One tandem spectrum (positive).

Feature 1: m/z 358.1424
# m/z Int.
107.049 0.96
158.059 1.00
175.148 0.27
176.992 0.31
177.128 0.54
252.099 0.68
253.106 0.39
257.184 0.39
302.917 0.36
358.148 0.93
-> Low-mass fragments fit 107.049 C7H7O+. Ranked ion formulas (unconfirmed): C15H24N3O5S+ 0.11. Retention time: 4.4 min.

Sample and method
Species: Homo sapiens
MS platform: maXis impact HD
Study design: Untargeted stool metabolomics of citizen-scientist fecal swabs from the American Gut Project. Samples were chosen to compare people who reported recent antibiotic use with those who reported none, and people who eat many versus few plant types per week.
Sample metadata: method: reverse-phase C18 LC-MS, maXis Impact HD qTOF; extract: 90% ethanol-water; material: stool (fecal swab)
Study: American Gut Phase 1 - Metabolomics
Repository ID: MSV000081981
